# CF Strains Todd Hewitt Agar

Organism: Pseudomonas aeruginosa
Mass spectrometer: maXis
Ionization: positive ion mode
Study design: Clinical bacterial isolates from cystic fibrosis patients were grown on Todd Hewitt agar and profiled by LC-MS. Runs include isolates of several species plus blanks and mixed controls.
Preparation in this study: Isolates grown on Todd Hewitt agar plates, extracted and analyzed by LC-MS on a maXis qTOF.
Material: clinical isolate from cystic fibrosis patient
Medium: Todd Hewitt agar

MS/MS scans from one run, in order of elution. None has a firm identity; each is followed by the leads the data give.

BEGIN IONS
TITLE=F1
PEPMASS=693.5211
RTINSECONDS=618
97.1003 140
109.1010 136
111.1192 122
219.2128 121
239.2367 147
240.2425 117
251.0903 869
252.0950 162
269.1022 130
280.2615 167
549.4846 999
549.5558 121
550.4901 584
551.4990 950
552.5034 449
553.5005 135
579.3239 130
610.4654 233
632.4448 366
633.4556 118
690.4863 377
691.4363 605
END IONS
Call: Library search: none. Formula: undetermined. By mass alone: 109.1010 C8H13+, 97.1003 C7H13+.

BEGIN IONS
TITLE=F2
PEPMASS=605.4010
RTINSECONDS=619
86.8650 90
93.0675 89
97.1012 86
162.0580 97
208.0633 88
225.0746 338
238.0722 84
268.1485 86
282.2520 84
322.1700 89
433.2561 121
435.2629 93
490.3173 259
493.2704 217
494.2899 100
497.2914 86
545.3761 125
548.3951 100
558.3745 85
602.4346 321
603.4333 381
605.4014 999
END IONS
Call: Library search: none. Formula: undetermined. Neutral losses: C2H4O2 to 545.3761. By mass alone: 97.1012 C7H13+.

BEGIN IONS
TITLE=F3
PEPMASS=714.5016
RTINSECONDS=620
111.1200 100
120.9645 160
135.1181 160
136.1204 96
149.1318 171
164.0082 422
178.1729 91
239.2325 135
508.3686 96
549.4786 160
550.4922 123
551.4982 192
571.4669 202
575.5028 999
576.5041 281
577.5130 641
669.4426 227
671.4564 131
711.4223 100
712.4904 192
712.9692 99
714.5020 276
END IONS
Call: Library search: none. Formula: undetermined. Neutral losses: C2H7N to 669.4426. By mass alone: 149.1318 C11H17+.

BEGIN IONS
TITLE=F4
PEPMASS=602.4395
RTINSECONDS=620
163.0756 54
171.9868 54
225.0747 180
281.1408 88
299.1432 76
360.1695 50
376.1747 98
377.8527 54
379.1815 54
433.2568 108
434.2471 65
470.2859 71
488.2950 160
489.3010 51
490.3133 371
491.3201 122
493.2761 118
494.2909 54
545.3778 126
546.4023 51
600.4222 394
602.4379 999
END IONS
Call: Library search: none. Ranked ion formulas (unconfirmed): C36H60NO6+ (score 0.39, explains 69%).

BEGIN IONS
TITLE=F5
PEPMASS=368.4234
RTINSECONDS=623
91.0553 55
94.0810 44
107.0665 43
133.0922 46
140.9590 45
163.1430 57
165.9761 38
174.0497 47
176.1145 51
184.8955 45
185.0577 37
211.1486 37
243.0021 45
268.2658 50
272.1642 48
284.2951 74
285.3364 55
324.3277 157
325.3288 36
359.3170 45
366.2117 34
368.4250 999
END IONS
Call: Best ion formula, uncertain: C25H54N+. This scan alone may not settle the call.

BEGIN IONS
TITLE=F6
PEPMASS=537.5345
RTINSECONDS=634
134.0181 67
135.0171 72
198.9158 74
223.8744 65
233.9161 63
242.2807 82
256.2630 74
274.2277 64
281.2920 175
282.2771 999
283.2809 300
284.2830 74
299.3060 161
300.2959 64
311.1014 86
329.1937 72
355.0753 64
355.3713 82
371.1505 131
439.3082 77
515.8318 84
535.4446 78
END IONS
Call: Best ion formula, uncertain: C34H69N2O2+. Estimated probability 0.80.
Peak formulas, by exact mass: 256.2630 C16H34NO+; 281.2920 C18H37N2+; 282.2771 C18H36NO+; 299.3060 C18H39N2O+
Candidates for C34H68N2O2 [M+H]+, with the chance of each: N-[2-(hexadecanoylamino)ethyl]hexadecanamide, CCCCCCCCCCCCCCCC(=O)NCCNC(=O)CCCCCCCCCCCCCCC (0.20); 2-hexyl-N-[2-(2-hexyldecanoylamino)ethyl]decanamide, CCCCCCCCC(CCCCCC)C(=O)NCCNC(=O)C(CCCCCC)CCCCCCCC (0.03); none of these (0.77)

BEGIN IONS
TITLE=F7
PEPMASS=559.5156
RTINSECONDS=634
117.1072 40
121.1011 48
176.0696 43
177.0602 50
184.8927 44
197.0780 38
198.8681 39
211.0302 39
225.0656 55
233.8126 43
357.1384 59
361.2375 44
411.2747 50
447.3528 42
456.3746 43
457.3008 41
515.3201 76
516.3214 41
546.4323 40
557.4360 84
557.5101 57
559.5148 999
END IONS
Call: Best ion formula, uncertain: C34H68N2NaO2+. Another ion of the same compound would help confirm this.

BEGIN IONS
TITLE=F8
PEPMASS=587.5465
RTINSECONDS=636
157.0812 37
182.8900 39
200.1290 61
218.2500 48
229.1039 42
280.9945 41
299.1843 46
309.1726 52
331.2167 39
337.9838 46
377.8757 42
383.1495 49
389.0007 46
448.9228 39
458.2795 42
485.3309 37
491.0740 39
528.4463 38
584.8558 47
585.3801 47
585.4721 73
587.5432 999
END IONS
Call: Best ion formula, uncertain: C36H72N2NaO2+. Another ion of the same compound would help confirm this.

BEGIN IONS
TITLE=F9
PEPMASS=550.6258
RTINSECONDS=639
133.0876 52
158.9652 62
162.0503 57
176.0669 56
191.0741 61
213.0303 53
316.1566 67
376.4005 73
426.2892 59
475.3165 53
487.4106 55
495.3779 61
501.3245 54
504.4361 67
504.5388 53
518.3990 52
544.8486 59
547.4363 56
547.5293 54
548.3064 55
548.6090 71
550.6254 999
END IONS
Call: Best ion formula, uncertain: C38H80N+. This scan alone may not settle the call.

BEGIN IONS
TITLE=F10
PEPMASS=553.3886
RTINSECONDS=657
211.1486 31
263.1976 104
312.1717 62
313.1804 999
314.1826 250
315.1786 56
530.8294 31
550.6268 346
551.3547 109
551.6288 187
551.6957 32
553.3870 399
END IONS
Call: Best ion formula, uncertain: C30H58NaO5S+. Estimated probability 0.71.
Candidates for C30H58O5S [M+Na]+, with the chance of each: Didodecyl 3,3'-sulphinylbispropionate, CCCCCCCCCCCCOC(=O)CC[S+]([O-])CCC(=O)OCCCCCCCCCCCC (0.37); none of these (0.63)

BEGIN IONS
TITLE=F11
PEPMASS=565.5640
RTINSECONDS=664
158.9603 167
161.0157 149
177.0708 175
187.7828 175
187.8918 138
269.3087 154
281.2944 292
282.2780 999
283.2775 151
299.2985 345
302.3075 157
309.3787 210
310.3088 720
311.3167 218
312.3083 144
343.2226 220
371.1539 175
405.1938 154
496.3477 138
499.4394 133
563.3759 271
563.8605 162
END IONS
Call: Best ion formula, uncertain: C36H73N2O2+. The call may need more than this one scan. Some main peaks are unassigned, so the spectrum may be mixed.

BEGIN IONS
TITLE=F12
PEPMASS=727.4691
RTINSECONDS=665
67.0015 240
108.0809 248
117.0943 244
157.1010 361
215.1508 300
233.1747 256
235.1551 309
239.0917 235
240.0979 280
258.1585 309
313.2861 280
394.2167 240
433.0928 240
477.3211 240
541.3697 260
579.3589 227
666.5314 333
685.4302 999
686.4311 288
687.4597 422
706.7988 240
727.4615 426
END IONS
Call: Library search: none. Formula: undetermined. By mass alone: 157.1010 C12H13+, 108.0809 C7H10N+.

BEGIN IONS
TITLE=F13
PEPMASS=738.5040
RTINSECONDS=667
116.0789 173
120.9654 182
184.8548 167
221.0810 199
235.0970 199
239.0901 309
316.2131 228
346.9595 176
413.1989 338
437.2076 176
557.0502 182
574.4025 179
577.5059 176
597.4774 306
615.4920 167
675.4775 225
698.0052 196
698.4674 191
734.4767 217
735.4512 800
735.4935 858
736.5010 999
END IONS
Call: Best ion formula, uncertain: C39H74NNaO8P+. This scan alone may not settle the call.

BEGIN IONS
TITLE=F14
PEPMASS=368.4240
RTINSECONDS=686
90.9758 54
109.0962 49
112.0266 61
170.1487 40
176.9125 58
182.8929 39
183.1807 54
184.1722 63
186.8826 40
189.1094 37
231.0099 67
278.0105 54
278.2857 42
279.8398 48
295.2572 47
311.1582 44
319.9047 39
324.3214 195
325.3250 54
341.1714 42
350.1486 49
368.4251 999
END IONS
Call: Best ion formula, uncertain: C25H54N+. This scan alone may not settle the call.

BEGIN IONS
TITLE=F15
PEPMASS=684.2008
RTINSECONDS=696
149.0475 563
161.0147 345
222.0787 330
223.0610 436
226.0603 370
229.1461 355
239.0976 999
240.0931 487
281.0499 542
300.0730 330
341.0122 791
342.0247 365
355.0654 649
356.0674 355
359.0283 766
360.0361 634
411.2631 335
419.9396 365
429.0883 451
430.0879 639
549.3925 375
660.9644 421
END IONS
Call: Reads as siloxane background ion. This scan alone may not settle the call. Estimated probability 0.93.

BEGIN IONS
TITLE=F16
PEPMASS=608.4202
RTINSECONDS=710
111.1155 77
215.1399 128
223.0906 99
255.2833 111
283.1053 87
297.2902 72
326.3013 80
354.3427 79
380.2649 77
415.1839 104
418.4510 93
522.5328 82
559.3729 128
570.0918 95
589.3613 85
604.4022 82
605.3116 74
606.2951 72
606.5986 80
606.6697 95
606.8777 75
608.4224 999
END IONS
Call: Best ion formula, uncertain: C36H60NNaO3P+. Another ion of the same compound would help confirm this.

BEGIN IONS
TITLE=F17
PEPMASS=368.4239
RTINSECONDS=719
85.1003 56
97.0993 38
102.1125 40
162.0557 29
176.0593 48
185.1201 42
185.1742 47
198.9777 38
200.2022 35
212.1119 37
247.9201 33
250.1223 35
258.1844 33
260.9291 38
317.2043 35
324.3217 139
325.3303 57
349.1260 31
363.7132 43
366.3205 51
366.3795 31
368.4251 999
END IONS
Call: Best ion formula, uncertain: C25H54N+. This scan alone may not settle the call.

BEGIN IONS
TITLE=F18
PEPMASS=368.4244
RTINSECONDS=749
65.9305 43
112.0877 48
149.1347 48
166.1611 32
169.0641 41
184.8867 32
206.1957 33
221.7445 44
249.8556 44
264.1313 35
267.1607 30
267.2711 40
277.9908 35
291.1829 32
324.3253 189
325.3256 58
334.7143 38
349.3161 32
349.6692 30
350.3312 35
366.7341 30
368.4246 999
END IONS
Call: Best ion formula, uncertain: C25H54N+. This scan alone may not settle the call.

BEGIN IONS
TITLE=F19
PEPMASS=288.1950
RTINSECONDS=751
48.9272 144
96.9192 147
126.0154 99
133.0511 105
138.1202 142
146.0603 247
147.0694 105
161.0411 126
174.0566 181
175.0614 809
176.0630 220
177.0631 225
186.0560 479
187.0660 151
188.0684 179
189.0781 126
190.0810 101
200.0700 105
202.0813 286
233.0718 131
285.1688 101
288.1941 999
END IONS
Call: Ion formula C18H26NO2+; adduct and structure open.

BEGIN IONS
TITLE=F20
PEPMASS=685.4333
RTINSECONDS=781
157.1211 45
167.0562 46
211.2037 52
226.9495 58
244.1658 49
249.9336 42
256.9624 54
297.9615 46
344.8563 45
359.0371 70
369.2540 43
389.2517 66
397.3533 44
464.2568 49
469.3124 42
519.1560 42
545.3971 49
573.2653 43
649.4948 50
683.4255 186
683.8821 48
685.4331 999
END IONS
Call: Best ion formula, uncertain: C42H63NaO4P+. Another ion of the same compound would help confirm this.

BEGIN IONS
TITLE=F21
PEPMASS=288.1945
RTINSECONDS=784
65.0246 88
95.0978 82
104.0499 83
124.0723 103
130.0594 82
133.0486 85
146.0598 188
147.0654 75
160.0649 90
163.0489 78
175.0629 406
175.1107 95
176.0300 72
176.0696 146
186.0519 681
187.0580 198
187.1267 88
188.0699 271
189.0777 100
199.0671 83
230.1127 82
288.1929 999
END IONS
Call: Best ion formula, uncertain: C18H26NO2+.

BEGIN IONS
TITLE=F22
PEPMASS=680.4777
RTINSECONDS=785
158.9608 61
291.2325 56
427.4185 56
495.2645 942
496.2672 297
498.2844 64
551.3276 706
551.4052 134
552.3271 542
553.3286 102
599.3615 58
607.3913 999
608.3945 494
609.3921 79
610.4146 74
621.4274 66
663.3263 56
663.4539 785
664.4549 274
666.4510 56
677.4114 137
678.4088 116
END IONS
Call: [M+NH4]+ of C42H63O4P; probably Tris(2,4-di-tert-butylphenyl)phosphate, CC(C)(C)c1ccc(OP(=O)(Oc2ccc(C(C)(C)C)cc2C(C)(C)C)Oc2ccc(C(C)(C)C)cc2C(C)(C)C)c(C(C)(C)C)c1 or a near isomer. Estimated probability 0.83.
Peak formulas, by exact mass: 495.2645 C30H40O4P+ loss of C12H27N; 551.3276 C34H48O4P+ loss of C8H19N; 607.3913 C38H56O4P+ loss of C4H11N; 663.4539 C42H64O4P+ loss of NH3
Candidates for C42H63O4P [M+NH4]+, with the chance of each: Tris(2,4-di-tert-butylphenyl)phosphate, CC(C)(C)c1ccc(OP(=O)(Oc2ccc(C(C)(C)C)cc2C(C)(C)C)Oc2ccc(C(C)(C)C)cc2C(C)(C)C)c(C(C)(C)C)c1 (0.41); none of these (0.59)

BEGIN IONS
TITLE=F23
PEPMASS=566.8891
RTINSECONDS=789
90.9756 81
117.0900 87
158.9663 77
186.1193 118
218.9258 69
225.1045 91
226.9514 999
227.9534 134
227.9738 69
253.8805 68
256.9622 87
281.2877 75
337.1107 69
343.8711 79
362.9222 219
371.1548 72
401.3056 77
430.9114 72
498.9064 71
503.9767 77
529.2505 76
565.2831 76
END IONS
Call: Reads as inorganic or metal-containing ion. This scan alone may not settle the call. Estimated probability 0.73.

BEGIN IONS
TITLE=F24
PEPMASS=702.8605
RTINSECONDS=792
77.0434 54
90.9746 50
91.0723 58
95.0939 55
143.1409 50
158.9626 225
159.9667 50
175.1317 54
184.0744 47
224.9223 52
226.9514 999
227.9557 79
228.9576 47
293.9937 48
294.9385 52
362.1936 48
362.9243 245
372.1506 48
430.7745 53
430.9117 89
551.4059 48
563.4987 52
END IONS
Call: Probably not a sample metabolite as such: salt cluster ion, C7H14O21P2Na9+. This scan alone may not settle the call. Estimated probability 0.80.
